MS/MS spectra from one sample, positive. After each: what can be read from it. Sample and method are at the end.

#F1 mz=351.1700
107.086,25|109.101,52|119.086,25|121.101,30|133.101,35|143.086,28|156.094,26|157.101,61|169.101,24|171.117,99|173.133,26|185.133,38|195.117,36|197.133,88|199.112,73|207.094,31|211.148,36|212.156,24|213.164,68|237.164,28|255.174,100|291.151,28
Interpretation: By mass alone: 173.133 C13H17+, 171.117 C13H15+, 169.101 C13H13+, 157.101 C12H13+, 143.086 C11H11+, 133.101 C10H13+, 121.101 C9H13+, 119.086 C9H11+, 109.101 C8H13+, 107.086 C8H11+. Tentative formulas, best first: C21H23N2O3+ (score 0.46, explains 92%). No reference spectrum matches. RT 634 s.

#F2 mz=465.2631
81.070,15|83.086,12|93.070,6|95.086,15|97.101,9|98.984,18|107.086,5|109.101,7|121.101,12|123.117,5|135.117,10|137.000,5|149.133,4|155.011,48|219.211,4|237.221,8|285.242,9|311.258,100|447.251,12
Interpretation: Ion formula probably C22H42O8P+. RT 604 s.
Fragment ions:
- 81.070 = C6H9+
- 83.086 = C6H11+
- 93.070 = C7H9+
- 95.086 = C7H11+
- 97.101 = C7H13+
- 98.984 = H4O4P+
- 107.086 = C8H11+
- 109.101 = C8H13+
- 121.101 = C9H13+
- 123.117 = C9H15+
- 135.117 = C10H15+
- 137.000 = C3H6O4P+
- 149.133 = C11H17+
- 155.011 = C3H8O5P+
- 219.211 = C16H27+
- 237.221 = C16H29O+
- 285.242 = C17H33O3+
- 311.258 = C19H35O3+
- 447.251 = C22H40O7P+ (loss of H2O)

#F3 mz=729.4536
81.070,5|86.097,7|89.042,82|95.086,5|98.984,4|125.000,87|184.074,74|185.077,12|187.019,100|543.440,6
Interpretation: By mass alone: 86.097 C5H12N+, 81.070 C6H9+. No formula scored well. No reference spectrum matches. RT 624 s.

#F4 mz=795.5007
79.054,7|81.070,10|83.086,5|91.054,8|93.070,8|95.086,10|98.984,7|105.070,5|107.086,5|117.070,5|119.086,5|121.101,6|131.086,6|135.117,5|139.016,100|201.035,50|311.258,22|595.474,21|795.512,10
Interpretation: By mass alone: 131.086 C10H11+, 121.101 C9H13+, 119.086 C9H11+, 117.070 C9H9+, 95.086 C7H11+, 93.070 C7H9+, 91.054 C7H7+, 81.070 C6H9+, 79.054 C6H7+. No formula scored well. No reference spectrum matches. RT 630 s.

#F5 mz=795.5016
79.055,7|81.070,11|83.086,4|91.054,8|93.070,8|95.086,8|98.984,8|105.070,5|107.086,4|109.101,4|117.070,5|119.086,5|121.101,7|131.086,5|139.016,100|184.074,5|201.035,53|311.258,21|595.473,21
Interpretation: By mass alone: 121.101 C9H13+, 117.070 C9H9+, 105.070 C8H9+, 95.086 C7H11+, 93.070 C7H9+, 91.054 C7H7+, 81.070 C6H9+, 79.055 C6H7+. No formula scored well. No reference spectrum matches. RT 613 s.

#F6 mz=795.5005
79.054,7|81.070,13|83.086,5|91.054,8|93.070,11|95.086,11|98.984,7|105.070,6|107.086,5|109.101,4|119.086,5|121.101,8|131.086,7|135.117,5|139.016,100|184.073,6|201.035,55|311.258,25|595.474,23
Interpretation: By mass alone: 131.086 C10H11+, 121.101 C9H13+, 107.086 C8H11+, 105.070 C8H9+, 95.086 C7H11+, 93.070 C7H9+, 91.054 C7H7+, 83.086 C6H11+, 81.070 C6H9+, 79.054 C6H7+. No formula scored well. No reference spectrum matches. RT 610 s.

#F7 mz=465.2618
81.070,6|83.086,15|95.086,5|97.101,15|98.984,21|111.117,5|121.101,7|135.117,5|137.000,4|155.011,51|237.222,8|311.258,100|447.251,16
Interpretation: Ion formula probably C22H42O8P+. RT 632 s.
Fragment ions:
- 81.070 = C6H9+
- 83.086 = C6H11+
- 95.086 = C7H11+
- 97.101 = C7H13+
- 98.984 = H4O4P+
- 111.117 = C8H15+
- 121.101 = C9H13+
- 135.117 = C10H15+
- 137.000 = C3H6O4P+
- 155.011 = C3H8O5P+
- 237.222 = C16H29O+
- 311.258 = C19H35O3+
- 447.251 = C22H40O7P+ (loss of H2O)

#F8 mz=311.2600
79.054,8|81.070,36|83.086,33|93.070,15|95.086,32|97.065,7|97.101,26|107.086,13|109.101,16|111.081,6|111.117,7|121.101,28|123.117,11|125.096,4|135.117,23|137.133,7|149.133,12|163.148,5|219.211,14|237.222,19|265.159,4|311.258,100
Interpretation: Tentatively the lipid MG 16:1 (C19H36O4, [M+H-H2O]+). RT 612 s.
Fragment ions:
- 79.054 = C6H7+
- 81.070 = C6H9+
- 83.086 = C6H11+
- 93.070 = C7H9+
- 95.086 = C7H11+
- 97.065 = C6H9O+
- 97.101 = C7H13+
- 107.086 = C8H11+
- 109.101 = C8H13+
- 111.081 = C7H11O+
- 111.117 = C8H15+
- 121.101 = C9H13+
- 123.117 = C9H15+
- 125.096 = C8H13O+
- 135.117 = C10H15+
- 137.133 = C10H17+
- 149.133 = C11H17+
- 163.148 = C12H19+
- 219.211 = C16H27+ (loss of C3H8O3)
- 237.222 = C16H29O+ (loss of C3H6O2)
- 311.258 = C19H35O3+ (precursor)

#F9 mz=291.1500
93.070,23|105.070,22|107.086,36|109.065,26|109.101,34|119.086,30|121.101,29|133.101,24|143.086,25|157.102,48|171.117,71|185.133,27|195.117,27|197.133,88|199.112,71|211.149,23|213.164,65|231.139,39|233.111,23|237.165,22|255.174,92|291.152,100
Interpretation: Neutral losses: HCl to 255.174. By mass alone: 171.117 C13H15+, 157.102 C12H13+, 143.086 C11H11+, 133.101 C10H13+, 121.101 C9H13+, 119.086 C9H11+, 109.101 C8H13+, 109.065 C7H9O+, 107.086 C8H11+, 105.070 C8H9+, 93.070 C7H9+. No formula scored well. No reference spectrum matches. RT 635 s.

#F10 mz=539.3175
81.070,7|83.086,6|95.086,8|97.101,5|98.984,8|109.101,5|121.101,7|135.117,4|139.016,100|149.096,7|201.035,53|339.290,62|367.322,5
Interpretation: Ion formula probably C26H52O7PS+. RT 616 s.
Fragment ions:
- 81.070 = C6H9+
- 83.086 = C6H11+
- 95.086 = C7H11+
- 97.101 = C7H13+
- 98.984 = H4O4P+
- 109.101 = C8H13+
- 121.101 = C9H13+
- 135.117 = C10H15+
- 139.016 = C3H8O4P+
- 149.096 = C10H13O+
- 201.035 = C5H14O4PS+
- 339.290 = C21H39O3+
- 367.322 = C23H43O3+

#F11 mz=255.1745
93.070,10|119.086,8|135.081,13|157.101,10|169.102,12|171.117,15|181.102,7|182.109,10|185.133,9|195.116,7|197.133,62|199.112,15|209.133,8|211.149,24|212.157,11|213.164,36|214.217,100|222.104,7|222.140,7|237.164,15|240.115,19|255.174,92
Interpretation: Composition C18H23O+; not identified further. RT 635 s.
Fragment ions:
- 93.070 = C7H9+
- 119.086 = C9H11+
- 135.081 = C9H11O+
- 157.101 = C12H13+ (loss of C6H10O)
- 169.102 = C13H13+ (loss of C5H10O)
- 171.117 = C13H15+ (loss of C5H8O)
- 181.102 = C14H13+ (loss of C4H10O)
- 182.109 = C14H14+•
- 185.133 = C14H17+ (loss of C4H6O)
- 195.116 = C15H15+ (loss of C3H8O)
- 197.133 = C15H17+ (loss of C3H6O)
- 199.112 = C14H15O+ (loss of C4H8)
- 209.133 = C16H17+ (loss of C2H6O)
- 211.149 = C16H19+ (loss of C2H4O)
- 212.157 = C16H20+•
- 213.164 = C16H21+ (loss of C2H2O)
- 237.164 = C18H21+ (loss of H2O)
- 255.174 = C18H23O+ (precursor)

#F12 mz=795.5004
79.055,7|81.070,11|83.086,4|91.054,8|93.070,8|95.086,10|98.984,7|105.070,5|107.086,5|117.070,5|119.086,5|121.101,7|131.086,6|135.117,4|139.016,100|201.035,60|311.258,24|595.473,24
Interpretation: By mass alone: 131.086 C10H11+, 121.101 C9H13+, 117.070 C9H9+, 105.070 C8H9+, 95.086 C7H11+, 93.070 C7H9+, 91.054 C7H7+, 81.070 C6H9+, 79.055 C6H7+. No formula scored well. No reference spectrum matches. RT 624 s.

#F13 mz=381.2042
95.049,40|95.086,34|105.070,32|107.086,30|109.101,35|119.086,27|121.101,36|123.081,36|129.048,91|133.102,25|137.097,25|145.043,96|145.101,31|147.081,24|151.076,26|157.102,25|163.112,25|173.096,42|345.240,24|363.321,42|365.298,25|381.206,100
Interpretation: Ion formula probably C22H30NaO4+. RT 614 s.
Fragment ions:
- 95.049 = C6H7O+
- 95.086 = C7H11+
- 105.070 = C8H9+
- 107.086 = C8H11+
- 109.101 = C8H13+
- 119.086 = C9H11+
- 121.101 = C9H13+
- 123.081 = C8H11O+
- 133.102 = C10H13+
- 137.097 = C9H13O+
- 145.101 = C11H13+
- 147.081 = C10H11O+
- 151.076 = C9H11O2+
- 157.102 = C12H13+
- 163.112 = C11H15O+
- 173.096 = C12H13O+
- 381.206 = C22H30NaO4+ (precursor)
Ranked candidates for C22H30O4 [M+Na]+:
- Canrenoic acid, CC12CCC(=O)C=C1C=CC1C2CCC2(C)C1CCC2(O)CCC(=O)O 7%
- Indoxamycin F, C=C1C(O)C(C)(C=CC(=O)O)C2C(C)=CC3(C)C(C(C)=CC)OC1C23C 4%
- something else 89%

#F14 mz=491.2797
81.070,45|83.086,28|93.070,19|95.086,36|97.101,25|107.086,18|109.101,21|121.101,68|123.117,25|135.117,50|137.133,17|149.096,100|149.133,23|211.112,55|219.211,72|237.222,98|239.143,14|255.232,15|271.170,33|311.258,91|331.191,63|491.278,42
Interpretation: Tentative formulas, best first: C31H39O5+ (score 0.83, explains 100%). Under C31H39O5+: peaks explained: 331.191 C20H27O4+, 271.170 C18H23O2+, 255.232 C16H31O2+, 239.143 C17H19O+, 237.222 C16H29O+, 219.211 C16H27+, 211.112 C15H15O+, 149.133 C11H17+, 149.096 C10H13O+, 137.133 C10H17+, 135.117 C10H15+, 123.117 C9H15+, 121.101 C9H13+, 109.101 C8H13+, 107.086 C8H11+, 97.101 C7H13+, 95.086 C7H11+, 93.070 C7H9+, 83.086 C6H11+, 81.070 C6H9+. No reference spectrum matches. RT 612 s.

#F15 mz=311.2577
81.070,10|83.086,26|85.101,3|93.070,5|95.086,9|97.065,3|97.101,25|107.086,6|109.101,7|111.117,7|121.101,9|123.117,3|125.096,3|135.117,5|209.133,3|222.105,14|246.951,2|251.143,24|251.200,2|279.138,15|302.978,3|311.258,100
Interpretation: Ion formula probably C19H35O3+. RT 633 s.
Fragment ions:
- 81.070 = C6H9+
- 83.086 = C6H11+
- 85.101 = C6H13+
- 93.070 = C7H9+
- 95.086 = C7H11+
- 97.065 = C6H9O+
- 97.101 = C7H13+
- 107.086 = C8H11+
- 109.101 = C8H13+
- 111.117 = C8H15+
- 121.101 = C9H13+
- 123.117 = C9H15+
- 125.096 = C8H13O+
- 135.117 = C10H15+
- 251.200 = C16H27O2+ (loss of C3H8O)
- 311.258 = C19H35O3+ (precursor)

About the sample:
Sample origin: Pseudo-nitzschia galaxiae
Mass spectrometer: Q-Exactive
Run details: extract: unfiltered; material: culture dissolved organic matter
Study: Pseudonitzschia Metabolomes
Tags: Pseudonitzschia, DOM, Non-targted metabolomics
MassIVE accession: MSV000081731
